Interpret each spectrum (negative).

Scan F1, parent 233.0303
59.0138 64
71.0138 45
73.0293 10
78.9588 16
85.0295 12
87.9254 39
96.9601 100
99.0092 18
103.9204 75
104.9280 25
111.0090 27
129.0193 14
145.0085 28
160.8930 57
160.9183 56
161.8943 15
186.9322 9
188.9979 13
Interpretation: Ion C8H9O8-, likely [M-H]- of C8H10O8; structure open. Some main peaks are unassigned, so the spectrum may be mixed. Energy setting: 27.5.

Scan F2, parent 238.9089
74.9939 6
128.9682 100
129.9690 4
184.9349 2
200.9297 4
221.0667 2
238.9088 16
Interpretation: Reads as inorganic or metal-containing ion. Confidence 0.65. Energy setting: 27.5.

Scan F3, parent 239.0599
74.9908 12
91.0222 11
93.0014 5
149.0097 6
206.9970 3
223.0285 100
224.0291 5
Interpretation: Formula candidates: C8H15O6S- (score 0.75, explains 84%). If right, neutral C8H16O6S, [M-H]-. Assuming C8H15O6S-: assigned ions: 223.0285 C7H11O6S-, 149.0097 C4H5O6-, 93.0014 C2H5O2S-, 91.0222 C3H7OS-, 74.9908 C2H3OS-. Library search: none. Energy setting: 27.5.

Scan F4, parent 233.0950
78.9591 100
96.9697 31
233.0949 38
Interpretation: Ion C10H18O4P-, likely [M-H]- of C10H19O4P; structure open. Confidence 0.80. Energy setting: 27.5.
Peak assignments: 78.9591 O3P- (loss of C10H18O); 96.9697 H2O4P- (loss of C10H16); 233.0949 C10H18O4P- (precursor)
Ranked candidates for C10H19O4P [M-H]-: geranyl phosphate, CC(C)=CCCC(C)=CCOP(=O)(O)O: 18%; none of these: 82%

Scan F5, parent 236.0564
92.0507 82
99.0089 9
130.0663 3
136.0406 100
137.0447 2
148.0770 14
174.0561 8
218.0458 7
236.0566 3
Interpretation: [M-H]- of C11H11NO5, probably O=C(O)CCC(=O)Nc1ccccc1C(=O)O. Class: Benzene and substituted derivatives. Confidence 0.72. Energy setting: 27.5.
Peak assignments: 92.0507 C6H6N- (loss of C5H4O5); 99.0089 C4H3O3- from *C(=O)CCC(=O)O; 136.0406 C7H6NO2- from *Nc1ccccc1C(=O)O; 148.0770 C9H10NO- (loss of C2O4); 174.0561 C10H8NO2- (loss of CH2O3); 218.0458 C11H8NO4- (loss of H2O); 236.0566 C11H10NO5- (precursor)
Ranked candidates for C11H11NO5 [M-H]-: O=C(O)CCC(=O)Nc1ccccc1C(=O)O: 72%; none of these: 28%

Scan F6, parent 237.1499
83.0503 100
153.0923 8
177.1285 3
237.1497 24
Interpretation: Ion C14H21O3-, likely [M-H]- of C14H22O3; structure open. Confidence 0.89. Energy setting: 27.5.
Peak assignments: 83.0503 C5H7O- (loss of C9H14O2); 153.0923 C9H13O2- (loss of C5H8O); 237.1497 C14H21O3- (precursor)

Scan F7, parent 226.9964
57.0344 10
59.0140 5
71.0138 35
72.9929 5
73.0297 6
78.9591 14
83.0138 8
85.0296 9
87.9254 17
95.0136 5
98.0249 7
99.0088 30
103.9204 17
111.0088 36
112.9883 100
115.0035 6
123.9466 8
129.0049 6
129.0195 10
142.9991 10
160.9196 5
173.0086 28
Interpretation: Formula candidates: C5H8O8P- (score 0.82, explains 69%). If right, neutral C5H9O8P, [M-H]-. Assuming C5H8O8P-: fragments: 142.9991 C5H3O5-, 129.0195 C5H5O4-, 115.0035 C4H3O4-, 112.9883 C4HO4-, 111.0088 C5H3O3-, 99.0088 C4H3O3-, 95.0136 C5H3O2-, 85.0296 C4H5O2-, 83.0138 C4H3O2-, 78.9591 O3P-, 73.0297 C3H5O2-, 72.9929 C2HO3-, 71.0138 C3H3O2-, 59.0140 C2H3O2-, 57.0344 C3H5O-. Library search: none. Energy setting: 27.5.

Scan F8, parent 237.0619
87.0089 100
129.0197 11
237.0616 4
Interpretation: Tentatively O=C(O)C(=O)CC(O)C(O)C(O)C(O)CO (C8H14O8, [M-H]-). Confidence 0.52. Energy setting: 27.5.
Peak assignments: 87.0089 C3H3O3- (loss of C5H10O5); 129.0197 C5H5O4- (loss of C3H8O4); 237.0616 C8H13O8- (precursor)
Ranked candidates for C8H14O8 [M-H]-: O=C(O)C(=O)CC(O)C(O)C(O)C(O)CO: 52%; 3-Deoxy-manno-oct-2-ulosonic acid, O=C(O)C1(O)CC(O)C(O)C(C(O)CO)O1: 26%; none of these: 22%

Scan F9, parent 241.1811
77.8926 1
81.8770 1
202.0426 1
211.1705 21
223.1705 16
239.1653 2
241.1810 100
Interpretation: A weak lead: FA 14:1;O, C14H26O3, [M-H]-. Confidence 0.54. Energy setting: 27.5.
Peak assignments: 211.1705 C13H23O2- (loss of CH2O); 223.1705 C14H23O2- (loss of H2O); 241.1810 C14H25O3- (precursor)

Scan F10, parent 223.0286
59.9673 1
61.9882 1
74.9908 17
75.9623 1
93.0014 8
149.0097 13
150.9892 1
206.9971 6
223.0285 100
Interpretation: Formula candidates: C7H11O6S- (score 0.76, explains 90%). If right, neutral C7H12O6S, [M-H]-. Assuming C7H11O6S-: fragment formulas: 206.9971 C6H7O6S-, 149.0097 C4H5O6-, 93.0014 C2H5O2S-, 74.9908 C2H3OS-. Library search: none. Energy setting: 27.5.

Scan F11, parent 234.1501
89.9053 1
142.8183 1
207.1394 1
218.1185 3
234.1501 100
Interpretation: Tentatively 2,6-ditert-butyl-4-nitrosophenol, CC(C)(C)c1cc(N=O)cc(C(C)(C)C)c1O (C14H21NO2, [M-H]-). Confidence 0.56. Energy setting: 27.5.
Peak assignments: 207.1394 C13H19O2- (loss of HCN); 218.1185 C13H16NO2- (loss of CH4); 234.1501 C14H20NO2- (precursor)
Ranked candidates for C14H21NO2 [M-H]-: 2,6-ditert-butyl-4-nitrosophenol, CC(C)(C)c1cc(N=O)cc(C(C)(C)C)c1O: 56%; none of these: 44%

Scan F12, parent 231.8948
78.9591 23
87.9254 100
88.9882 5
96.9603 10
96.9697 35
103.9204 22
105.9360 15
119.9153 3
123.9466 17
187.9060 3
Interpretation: Reads as inorganic or metal-containing ion. Confidence 0.80. Energy setting: 27.5.

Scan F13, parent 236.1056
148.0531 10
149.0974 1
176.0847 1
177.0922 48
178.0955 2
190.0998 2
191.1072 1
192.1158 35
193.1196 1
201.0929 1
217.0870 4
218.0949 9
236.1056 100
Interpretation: Losses from the precursor: H2O to 218.0949, CO2 to 192.1158. Formula candidates: C9H19NO4P- (score 0.09, explains 78%). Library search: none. Energy setting: 27.5.

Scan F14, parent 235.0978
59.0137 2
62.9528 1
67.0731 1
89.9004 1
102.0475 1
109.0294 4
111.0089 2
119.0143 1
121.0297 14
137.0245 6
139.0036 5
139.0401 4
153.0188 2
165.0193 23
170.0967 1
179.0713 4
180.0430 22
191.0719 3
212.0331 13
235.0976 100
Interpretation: Tentatively methyl 3,4-dihydroxy-5-(3'-methyl-2'-butenyl)benzoate, COC(=O)c1cc(O)c(O)c(CC=C(C)C)c1 (C13H16O4, [M-H]-). Class: Benzene and substituted derivatives. Confidence 0.70. Energy setting: 27.5.
Peak assignments: 59.0137 C2H3O2- (loss of C11H12O2); 109.0294 C6H5O2- (loss of C7H10O2); 111.0089 C5H3O3- (loss of C8H12O); 121.0297 C7H5O2- (loss of C6H10O2); 137.0245 C7H5O3- (loss of C6H10O); 139.0401 C7H7O3- (loss of C6H8O); 153.0188 C7H5O4- (loss of C6H10); 165.0193 C8H5O4- (loss of C5H10); 179.0713 C10H11O3- (loss of C3H4O); 180.0430 C9H8O4-•; 191.0719 C11H11O3- (loss of C2H4O); 235.0976 C13H15O4- (precursor)
Ranked candidates for C13H16O4 [M-H]-: methyl 3,4-dihydroxy-5-(3'-methyl-2'-butenyl)benzoate, COC(=O)c1cc(O)c(O)c(CC=C(C)C)c1: 70%; methyl 3,5-dihydroxy-4-(3-methylbut-2-enyl)benzoate, COC(=O)c1cc(O)c(CC=C(C)C)c(O)c1: 4%; none of these: 26%

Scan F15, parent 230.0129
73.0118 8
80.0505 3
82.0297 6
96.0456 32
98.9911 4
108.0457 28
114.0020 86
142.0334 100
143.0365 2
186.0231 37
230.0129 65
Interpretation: Tentatively O=C(O)C1CSC2(C(=O)O)CCC(=O)N12 (C8H9NO5S, [M-H]-). Class: Carboxylic acids and derivatives. Confidence 0.54. Energy setting: 27.5.
Peak assignments: 73.0118 C3H5S- (loss of C5H3NO5); 82.0297 C4H4NO- (loss of C4H4O4S); 96.0456 C5H6NO- (loss of C3H2O4S); 108.0457 C6H6NO- (loss of C2H2O4S); 114.0020 C4H4NOS- (loss of C4H4O4); 142.0334 C6H8NOS- (loss of C2O4); 186.0231 C7H8NO3S- (loss of CO2); 230.0129 C8H8NO5S- (precursor)
Ranked candidates for C8H9NO5S [M-H]-: O=C(O)C1CSC2(C(=O)O)CCC(=O)N12: 54%; none of these: 46%

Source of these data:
Organism listed for the study: Persicaria chinensis
MS platform: Q Exactive
Data set: Reference metabolome of Persicaria chinensis, several tissues, redundant spectra removed
